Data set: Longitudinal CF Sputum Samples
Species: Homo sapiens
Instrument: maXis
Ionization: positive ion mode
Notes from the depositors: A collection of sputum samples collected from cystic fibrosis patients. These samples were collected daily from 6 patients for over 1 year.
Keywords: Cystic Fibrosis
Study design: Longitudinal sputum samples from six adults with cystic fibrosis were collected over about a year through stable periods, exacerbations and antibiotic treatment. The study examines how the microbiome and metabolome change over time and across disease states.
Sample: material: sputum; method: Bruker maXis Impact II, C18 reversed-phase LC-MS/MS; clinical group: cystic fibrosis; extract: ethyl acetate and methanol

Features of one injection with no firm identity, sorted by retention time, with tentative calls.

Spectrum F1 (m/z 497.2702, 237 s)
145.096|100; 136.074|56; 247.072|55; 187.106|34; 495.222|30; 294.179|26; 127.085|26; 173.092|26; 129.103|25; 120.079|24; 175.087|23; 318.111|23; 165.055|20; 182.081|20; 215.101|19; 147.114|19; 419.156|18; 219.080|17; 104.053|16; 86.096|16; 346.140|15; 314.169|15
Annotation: By mass alone: 145.096 C6H13N2O2+, 129.103 C6H13N2O+, 86.096 C5H12N+. Possible markers: 86.096 (leucine or isoleucine immonium).

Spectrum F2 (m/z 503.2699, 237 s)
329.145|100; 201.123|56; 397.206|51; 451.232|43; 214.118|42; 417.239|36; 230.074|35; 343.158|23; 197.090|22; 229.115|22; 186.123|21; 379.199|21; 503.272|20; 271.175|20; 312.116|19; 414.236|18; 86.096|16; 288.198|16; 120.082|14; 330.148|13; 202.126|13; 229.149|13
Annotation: By mass alone: 86.096 C5H12N+.

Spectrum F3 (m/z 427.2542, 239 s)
197.128|100 = C10H17N2O2+; 120.079|46 = C8H10N+; 132.102|44; 86.096|42 = C5H12N+; 203.136|40; 157.133|19 = C8H17N2O+; 282.125|18 = C18H18O3+•; 225.122|17 = C11H17N2O3+; 155.118|16 = C8H15N2O+; 279.157|15 = C16H23O4+; 266.139|14 = C14H20NO4+; 129.066|13 = C5H9N2O2+; 187.083|13 = C6H11N4O3+; 159.091|13 = C10H11N2+; 198.132|12; 299.124|12; 130.068|12; 169.075|11 = C11H9N2+; 268.173|10; 84.044|10 = C4H6NO+; 170.059|10 = C11H8NO+; 264.812|10
Annotation: Ion C20H35N4O6+, likely [M+H]+ of C20H34N4O6; structure open. A better scan would help confirm this. (p = 0.88)

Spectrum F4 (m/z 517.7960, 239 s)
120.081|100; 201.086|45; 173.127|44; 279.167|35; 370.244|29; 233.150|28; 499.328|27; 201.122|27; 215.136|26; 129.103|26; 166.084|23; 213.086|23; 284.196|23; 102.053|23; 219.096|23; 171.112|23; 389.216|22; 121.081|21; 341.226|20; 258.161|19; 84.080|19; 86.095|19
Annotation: By mass alone: 120.081 C8H10N+, 84.080 C5H10N+. Possible markers: 120.081 (phenylalanine immonium), 84.080 (lysine or pipecolate immonium).

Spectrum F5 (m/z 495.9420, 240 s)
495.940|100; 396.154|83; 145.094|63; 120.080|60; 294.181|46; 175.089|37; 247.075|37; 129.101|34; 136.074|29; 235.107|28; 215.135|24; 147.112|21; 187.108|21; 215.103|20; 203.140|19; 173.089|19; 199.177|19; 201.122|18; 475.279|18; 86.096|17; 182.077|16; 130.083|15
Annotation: By mass alone: 147.112 C6H15N2O2+, 120.080 C8H10N+, 86.096 C5H12N+. Possible markers: 120.080 (phenylalanine immonium), 86.096 (leucine or isoleucine immonium).

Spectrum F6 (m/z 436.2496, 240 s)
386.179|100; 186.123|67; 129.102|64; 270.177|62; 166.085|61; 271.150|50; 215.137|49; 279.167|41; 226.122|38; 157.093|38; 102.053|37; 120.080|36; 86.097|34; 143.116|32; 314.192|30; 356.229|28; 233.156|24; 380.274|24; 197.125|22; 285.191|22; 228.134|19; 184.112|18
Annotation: By mass alone: 129.102 C6H13N2O+, 120.080 C8H10N+, 86.097 C5H12N+. Possible markers: 120.080 (phenylalanine immonium), 86.097 (leucine or isoleucine immonium).

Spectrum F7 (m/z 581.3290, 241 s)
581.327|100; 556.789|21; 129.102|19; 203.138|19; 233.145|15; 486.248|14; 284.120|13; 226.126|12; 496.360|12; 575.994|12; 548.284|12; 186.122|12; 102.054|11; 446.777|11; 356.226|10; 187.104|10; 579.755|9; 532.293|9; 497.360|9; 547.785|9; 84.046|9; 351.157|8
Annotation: Ion formula probably C25H46N6NaO8+. Another ion of the same compound would help confirm this.

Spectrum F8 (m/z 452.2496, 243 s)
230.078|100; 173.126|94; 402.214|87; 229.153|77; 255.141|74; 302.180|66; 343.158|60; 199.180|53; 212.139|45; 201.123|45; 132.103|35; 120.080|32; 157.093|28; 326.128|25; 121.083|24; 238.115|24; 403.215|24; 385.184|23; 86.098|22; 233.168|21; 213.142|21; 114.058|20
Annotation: Ion formula probably C20H38NO10+. The call may need more than this one scan. Some main peaks are unassigned, so the spectrum may be mixed.

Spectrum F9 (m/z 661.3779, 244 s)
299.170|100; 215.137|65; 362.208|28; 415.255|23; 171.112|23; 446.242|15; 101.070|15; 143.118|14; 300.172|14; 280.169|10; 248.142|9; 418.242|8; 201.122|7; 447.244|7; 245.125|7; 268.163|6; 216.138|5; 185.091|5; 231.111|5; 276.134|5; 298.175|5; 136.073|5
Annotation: By mass alone: 143.118 C7H15N2O+, 101.070 C4H9N2O+.

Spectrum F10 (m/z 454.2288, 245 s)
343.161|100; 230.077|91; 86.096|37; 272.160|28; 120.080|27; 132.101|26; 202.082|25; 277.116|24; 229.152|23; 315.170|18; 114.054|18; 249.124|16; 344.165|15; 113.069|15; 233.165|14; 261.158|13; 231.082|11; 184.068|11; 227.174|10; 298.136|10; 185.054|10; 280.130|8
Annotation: By mass alone: 120.080 C8H10N+, 114.054 C5H8NO2+, 86.096 C5H12N+. Possible markers: 120.080 (phenylalanine immonium), 86.096 (leucine or isoleucine immonium).

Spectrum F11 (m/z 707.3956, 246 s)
284.196|100 = C14H26N3O3+; 243.133|87 = C11H19N2O4+; 171.112|66 = C8H15N2O2+; 295.163|64 = C15H23N2O4+; 413.239|59; 406.198|42; 576.301|36; 385.241|31; 265.120|26; 159.090|24 = C10H11N2+; 289.154|24 = C16H21N2O3+; 213.154|22; 245.131|22 = C19H17+; 537.288|18; 215.137|18; 424.210|17 = C25H30NO5+; 707.401|17 = C34H55N6O10+ (precursor); 414.234|16; 239.177|16; 463.210|15 = C17H31N6O9+; 593.282|15; 187.101|14
Annotation: Tentatively CC(C)CC(N)C(=O)NC(C(=O)NC(CCC(=O)O)C(=O)NC(C)C(=O)NC(CC(C)C)C(=O)NC(Cc1ccc(O)cc1)C(=O)O)C(C)C or a related isomer (C34H54N6O10, [M+H]+). (p = 0.50)

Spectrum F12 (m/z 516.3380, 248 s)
143.117|100 = C7H15N2O+; 215.139|66 = C10H19N2O3+; 120.080|65 = C8H10N+; 171.111|49 = C8H15N2O2+; 187.142|41 = C9H19N2O2+; 233.149|36 = C10H21N2O4+; 173.126|33; 159.093|30; 132.101|23 = C6H14NO2+; 328.223|23; 86.094|21; 129.103|21; 110.071|20 = C5H8N3+; 339.237|17; 136.076|16 = C8H10NO+; 229.150|16; 197.131|16 = C15H17+; 101.071|16 = C4H9N2O+; 229.117|16 = C10H17N2O4+; 301.165|13 = C15H25O6+; 201.121|13; 254.157|13
Annotation: Ion formula probably C24H46N5O7+. A better scan would help confirm this. (p = 0.68)

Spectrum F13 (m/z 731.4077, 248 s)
517.273|100; 489.283|53; 215.138|51 = C10H19N2O3+; 415.252|51; 370.207|46; 242.151|39; 731.402|30 = C35H55N8O9+ (precursor); 362.207|30; 472.257|28; 518.272|21; 120.080|19 = C8H10N+; 299.176|17; 446.232|17; 263.139|16 = C14H19N2O3+; 500.255|16; 171.116|15 = C13H15+; 562.323|14; 259.171|14; 270.179|14; 361.225|13 = C24H29N2O+; 330.142|12; 276.130|12
Annotation: Ion C35H55N8O9+, likely [M+H]+ of C35H54N8O9; structure open. A better scan would help confirm this. (p = 0.73)

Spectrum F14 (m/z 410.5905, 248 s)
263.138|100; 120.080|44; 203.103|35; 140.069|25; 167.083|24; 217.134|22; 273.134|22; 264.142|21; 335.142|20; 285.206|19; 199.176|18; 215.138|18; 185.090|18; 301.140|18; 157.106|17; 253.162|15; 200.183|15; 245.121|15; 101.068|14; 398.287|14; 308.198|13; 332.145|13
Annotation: By mass alone: 120.080 C8H10N+. Possible markers: 120.080 (phenylalanine immonium).

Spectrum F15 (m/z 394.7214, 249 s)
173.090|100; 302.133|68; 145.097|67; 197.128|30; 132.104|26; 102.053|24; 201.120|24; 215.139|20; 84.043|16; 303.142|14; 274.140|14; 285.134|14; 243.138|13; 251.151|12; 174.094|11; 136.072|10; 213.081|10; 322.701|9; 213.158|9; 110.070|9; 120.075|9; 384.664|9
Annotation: By mass alone: 110.070 C5H8N3+.

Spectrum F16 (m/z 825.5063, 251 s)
486.256|100; 825.508|34 = C39H69N8O11+ (precursor); 487.260|22; 284.122|21 = C12H18N3O5+; 397.206|20; 599.341|20 = C31H51O11+; 227.176|12; 623.373|12; 736.461|11; 600.340|7; 488.257|5; 468.247|4
Annotation: Ion formula probably C39H69N8O11+. (p = 0.76)

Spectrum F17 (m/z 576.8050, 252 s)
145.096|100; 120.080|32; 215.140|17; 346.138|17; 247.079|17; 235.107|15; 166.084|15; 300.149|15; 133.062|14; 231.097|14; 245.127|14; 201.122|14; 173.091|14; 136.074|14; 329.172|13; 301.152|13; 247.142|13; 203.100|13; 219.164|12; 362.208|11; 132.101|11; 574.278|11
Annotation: By mass alone: 173.091 C7H13N2O3+, 145.096 C6H13N2O2+, 120.080 C8H10N+. Possible markers: 120.080 (phenylalanine immonium).

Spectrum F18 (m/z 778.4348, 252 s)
242.149|100 = C11H20N3O3+; 484.275|59; 647.336|50; 355.235|35 = C22H31N2O2+; 243.137|33 = C16H19O2+; 424.205|32; 548.266|28; 406.196|26; 197.126|24 = C8H15N5O+•; 537.283|21; 371.192|19; 619.336|18; 136.074|17 = C6H8N4+•; 129.102|16 = C6H13N2O+; 501.237|16; 456.281|15; 342.198|14; 534.326|14; 327.239|13; 648.347|13; 441.236|13 = C25H33N2O5+; 213.161|13
Annotation: Ion C37H60N7O11+, likely [M+H]+ of C37H59N7O11; structure open. (p = 0.88)

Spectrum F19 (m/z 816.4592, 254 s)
816.461|100 = C39H62N9O10+ (precursor); 614.329|34; 272.172|30; 596.315|23; 428.246|20; 297.158|20 = C18H21N2O2+; 586.334|20; 483.234|19; 300.168|18; 315.167|17 = C14H19N8O+; 615.329|16; 501.248|16; 727.412|14 = C36H55N8O8+ (C3H7NO2 lost); 517.293|12; 287.174|10 = C17H23N2O2+; 159.094|9; 699.407|9 = C36H55N6O8+; 728.410|8 = C37H56N6O9+•; 429.254|8; 203.136|8; 473.248|8; 700.428|8
Annotation: Ion formula probably C39H62N9O10+. (p = 0.52)

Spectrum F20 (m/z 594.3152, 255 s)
316.150|100; 201.123|66 = C9H17N2O3+; 229.118|34 = C10H17N2O4+; 594.317|29 = C33H44N3O7+ (precursor); 173.126|23; 229.151|22; 429.233|22 = C31H29N2+; 215.141|19; 129.101|17 = C6H13N2O+; 120.077|16; 303.150|15; 401.236|15; 317.147|13 = C17H21N2O4+; 156.073|13; 86.097|13; 233.163|12 = C14H21N2O+; 457.248|11 = C29H33N2O3+; 490.748|11; 136.073|10; 530.270|10; 590.558|10; 202.124|10
Annotation: Ion formula probably C33H44N3O7+. (p = 0.55)

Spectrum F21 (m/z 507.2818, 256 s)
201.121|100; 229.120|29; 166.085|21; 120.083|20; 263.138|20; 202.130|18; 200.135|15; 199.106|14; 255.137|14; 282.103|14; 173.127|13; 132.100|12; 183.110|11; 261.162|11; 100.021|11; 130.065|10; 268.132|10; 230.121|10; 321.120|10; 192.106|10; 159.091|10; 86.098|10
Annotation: Ion formula probably C25H39N4O7+. A better scan would help confirm this.

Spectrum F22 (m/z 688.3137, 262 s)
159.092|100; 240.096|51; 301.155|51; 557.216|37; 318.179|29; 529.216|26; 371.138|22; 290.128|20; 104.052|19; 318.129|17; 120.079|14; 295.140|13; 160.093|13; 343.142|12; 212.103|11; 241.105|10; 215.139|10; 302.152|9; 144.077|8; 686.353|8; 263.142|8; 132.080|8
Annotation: By mass alone: 132.080 C9H10N+, 120.079 C8H10N+.
